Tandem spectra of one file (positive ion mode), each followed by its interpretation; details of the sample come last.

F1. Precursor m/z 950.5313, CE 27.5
{67.0551 <61> C5H7+ / 79.0550 <58> C6H7+ / 81.0706 <57> C6H9+ / 91.0549 <46> C7H7+ / 93.0705 <63> C7H9+ / 95.0861 <28> C7H11+ / 105.0704 <36> C8H9+ / 147.1170 <30> C11H15+ / 275.2008 <30> C18H27O2+ / 281.1748 <59> C16H25O4+ / 435.2747 <65> C25H39O6+ / 475.3058 <100> C28H43O6+ / 555.3687 <83> / 573.3801 <34> C34H53O7+}
Annotation: Ion C46H80NO19+, likely [M+NH4]+ of C46H76O19; structure open. (p = 0.78).

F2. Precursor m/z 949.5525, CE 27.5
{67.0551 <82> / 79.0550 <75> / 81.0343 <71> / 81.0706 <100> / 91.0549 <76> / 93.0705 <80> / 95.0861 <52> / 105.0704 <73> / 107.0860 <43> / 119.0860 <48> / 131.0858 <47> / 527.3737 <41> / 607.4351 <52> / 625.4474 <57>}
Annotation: Neutral losses: C12H20O10 to 625.4474. Low-mass fragments fit 131.0858 C10H11+, 119.0860 C9H11+, 107.0860 C8H11+, 105.0704 C8H9+, 95.0861 C7H11+, 93.0705 C7H9+, 91.0549 C7H7+. Possible markers: 91.0549 (benzyl or tropylium). No confident formula. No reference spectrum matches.

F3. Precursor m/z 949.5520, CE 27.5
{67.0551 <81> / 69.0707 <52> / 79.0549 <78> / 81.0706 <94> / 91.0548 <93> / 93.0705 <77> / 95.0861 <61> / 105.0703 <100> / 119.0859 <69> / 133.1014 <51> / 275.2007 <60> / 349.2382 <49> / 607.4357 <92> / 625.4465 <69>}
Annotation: Neutral losses: C12H20O10 to 625.4465. Low-mass fragments fit 133.1014 C10H13+, 119.0859 C9H11+, 105.0703 C8H9+, 95.0861 C7H11+, 93.0705 C7H9+, 91.0548 C7H7+, 81.0706 C6H9+, 79.0549 C6H7+. Possible markers: 91.0548 (benzyl or tropylium). No confident formula. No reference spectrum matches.

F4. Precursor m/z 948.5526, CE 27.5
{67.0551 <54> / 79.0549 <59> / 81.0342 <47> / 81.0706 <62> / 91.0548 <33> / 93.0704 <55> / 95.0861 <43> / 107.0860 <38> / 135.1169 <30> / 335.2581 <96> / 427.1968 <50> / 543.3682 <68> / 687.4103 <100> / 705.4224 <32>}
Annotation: Low-mass fragments fit 135.1169 C10H15+, 107.0860 C8H11+, 95.0861 C7H11+, 93.0704 C7H9+, 91.0548 C7H7+, 81.0706 C6H9+, 81.0342 C5H5O+, 79.0549 C6H7+. Possible markers: 91.0548 (benzyl or tropylium). No confident formula. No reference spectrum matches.

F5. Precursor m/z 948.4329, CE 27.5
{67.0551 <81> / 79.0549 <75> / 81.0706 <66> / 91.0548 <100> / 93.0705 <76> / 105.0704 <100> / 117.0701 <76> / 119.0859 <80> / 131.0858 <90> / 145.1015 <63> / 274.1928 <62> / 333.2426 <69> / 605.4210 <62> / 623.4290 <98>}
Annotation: Low-mass fragments fit 145.1015 C11H13+, 131.0858 C10H11+, 119.0859 C9H11+, 117.0701 C9H9+, 105.0704 C8H9+, 93.0705 C7H9+, 91.0548 C7H7+, 81.0706 C6H9+, 79.0549 C6H7+. Possible markers: 91.0548 (benzyl or tropylium). No confident formula. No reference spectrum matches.

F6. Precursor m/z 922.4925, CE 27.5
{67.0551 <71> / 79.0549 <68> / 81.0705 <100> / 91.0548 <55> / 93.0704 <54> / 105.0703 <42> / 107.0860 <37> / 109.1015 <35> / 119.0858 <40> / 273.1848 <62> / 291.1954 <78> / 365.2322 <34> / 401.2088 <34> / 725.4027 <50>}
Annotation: Low-mass fragments fit 119.0858 C9H11+, 109.1015 C8H13+, 107.0860 C8H11+, 105.0703 C8H9+, 93.0704 C7H9+, 91.0548 C7H7+, 81.0705 C6H9+, 79.0549 C6H7+. Possible markers: 91.0548 (benzyl or tropylium). No confident formula. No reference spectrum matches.

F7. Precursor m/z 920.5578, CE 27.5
{67.0551 <89> C5H7+ / 69.0707 <41> C5H9+ / 79.0549 <70> C6H7+ / 81.0706 <100> C6H9+ / 91.0548 <53> C7H7+ / 93.0704 <58> C7H9+ / 95.0861 <33> C7H11+ / 105.0703 <40> C8H9+ / 107.0859 <42> C8H11+ / 109.1016 <46> C8H13+ / 119.0858 <39> C9H11+ / 273.1849 <32> C18H25O2+ / 291.1955 <46> C18H27O3+ / 365.2322 <26> C21H33O5+}
Annotation: Best ion formula, uncertain: C46H82NO17+. (p = 0.80).

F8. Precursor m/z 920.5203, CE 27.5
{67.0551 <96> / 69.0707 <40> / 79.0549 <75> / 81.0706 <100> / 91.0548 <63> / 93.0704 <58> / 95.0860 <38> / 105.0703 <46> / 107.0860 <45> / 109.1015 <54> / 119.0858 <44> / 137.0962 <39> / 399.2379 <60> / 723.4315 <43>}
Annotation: Low-mass fragments fit 137.0962 C9H13O+, 119.0858 C9H11+, 109.1015 C8H13+, 107.0860 C8H11+, 105.0703 C8H9+, 95.0860 C7H11+, 93.0704 C7H9+, 91.0548 C7H7+, 81.0706 C6H9+, 79.0549 C6H7+. Possible markers: 91.0548 (benzyl or tropylium). No confident formula. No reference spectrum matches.

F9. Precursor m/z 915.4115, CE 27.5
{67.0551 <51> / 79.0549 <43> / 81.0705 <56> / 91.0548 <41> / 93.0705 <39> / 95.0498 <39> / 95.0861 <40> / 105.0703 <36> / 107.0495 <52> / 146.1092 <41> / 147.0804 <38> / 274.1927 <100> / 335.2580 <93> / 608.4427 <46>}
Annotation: Low-mass fragments fit 147.0804 C10H11O+, 107.0495 C7H7O+, 105.0703 C8H9+, 95.0861 C7H11+, 95.0498 C6H7O+, 93.0705 C7H9+, 91.0548 C7H7+, 81.0705 C6H9+, 79.0549 C6H7+. Possible markers: 91.0548 (benzyl or tropylium). No confident formula. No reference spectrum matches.

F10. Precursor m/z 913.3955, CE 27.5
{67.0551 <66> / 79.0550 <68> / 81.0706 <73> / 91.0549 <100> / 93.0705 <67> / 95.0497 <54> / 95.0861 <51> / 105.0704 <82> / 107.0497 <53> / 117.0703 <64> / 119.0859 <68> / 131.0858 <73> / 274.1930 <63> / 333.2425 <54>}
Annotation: Low-mass fragments fit 131.0858 C10H11+, 119.0859 C9H11+, 117.0703 C9H9+, 107.0497 C7H7O+, 105.0704 C8H9+, 95.0861 C7H11+, 95.0497 C6H7O+, 93.0705 C7H9+, 91.0549 C7H7+. Possible markers: 91.0549 (benzyl or tropylium). No confident formula. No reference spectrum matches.

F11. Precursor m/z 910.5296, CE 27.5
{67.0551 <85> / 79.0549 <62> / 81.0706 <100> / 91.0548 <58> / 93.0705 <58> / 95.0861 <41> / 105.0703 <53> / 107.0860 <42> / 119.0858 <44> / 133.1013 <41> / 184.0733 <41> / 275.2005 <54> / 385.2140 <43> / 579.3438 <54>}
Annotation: Low-mass fragments fit 133.1013 C10H13+, 119.0858 C9H11+, 107.0860 C8H11+, 105.0703 C8H9+, 95.0861 C7H11+, 93.0705 C7H9+, 91.0548 C7H7+, 81.0706 C6H9+, 79.0549 C6H7+. Possible markers: 91.0548 (benzyl or tropylium). No confident formula. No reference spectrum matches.

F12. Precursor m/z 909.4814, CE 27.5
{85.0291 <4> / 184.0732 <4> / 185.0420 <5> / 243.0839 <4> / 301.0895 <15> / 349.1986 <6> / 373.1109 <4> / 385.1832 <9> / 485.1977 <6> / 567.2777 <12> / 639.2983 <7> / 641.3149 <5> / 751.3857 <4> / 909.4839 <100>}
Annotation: Low-mass fragments fit 85.0291 C4H5O2+. No confident formula. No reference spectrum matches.

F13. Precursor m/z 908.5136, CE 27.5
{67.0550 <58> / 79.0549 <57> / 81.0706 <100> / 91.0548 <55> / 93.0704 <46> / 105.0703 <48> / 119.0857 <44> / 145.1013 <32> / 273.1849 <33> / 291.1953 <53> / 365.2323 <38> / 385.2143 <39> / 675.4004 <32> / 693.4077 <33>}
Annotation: Low-mass fragments fit 145.1013 C11H13+, 119.0857 C9H11+, 105.0703 C8H9+, 93.0704 C7H9+, 91.0548 C7H7+, 81.0706 C6H9+, 79.0549 C6H7+. Possible markers: 91.0548 (benzyl or tropylium). No confident formula. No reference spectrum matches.

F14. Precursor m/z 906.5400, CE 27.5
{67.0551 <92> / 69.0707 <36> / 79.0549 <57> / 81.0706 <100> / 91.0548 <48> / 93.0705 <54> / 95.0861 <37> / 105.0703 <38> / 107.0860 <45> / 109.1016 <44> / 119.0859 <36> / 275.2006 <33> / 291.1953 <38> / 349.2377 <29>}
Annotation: Low-mass fragments fit 119.0859 C9H11+, 109.1016 C8H13+, 107.0860 C8H11+, 105.0703 C8H9+, 95.0861 C7H11+, 93.0705 C7H9+, 91.0548 C7H7+, 81.0706 C6H9+, 79.0549 C6H7+. Possible markers: 91.0548 (benzyl or tropylium). No confident formula. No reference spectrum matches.

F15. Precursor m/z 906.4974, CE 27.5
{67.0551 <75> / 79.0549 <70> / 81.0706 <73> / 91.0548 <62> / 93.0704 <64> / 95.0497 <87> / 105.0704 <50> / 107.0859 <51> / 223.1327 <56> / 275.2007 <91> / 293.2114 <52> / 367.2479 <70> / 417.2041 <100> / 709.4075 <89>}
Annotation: Low-mass fragments fit 107.0859 C8H11+, 105.0704 C8H9+, 95.0497 C6H7O+, 93.0704 C7H9+, 91.0548 C7H7+, 81.0706 C6H9+, 79.0549 C6H7+. Possible markers: 91.0548 (benzyl or tropylium). No confident formula. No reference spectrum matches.

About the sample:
Species named by the depositors: Begonia cucullata
MS platform: Q Exactive
Study: Reference metabolome of Begonia cucullata, several tissues, redundant spectra removed
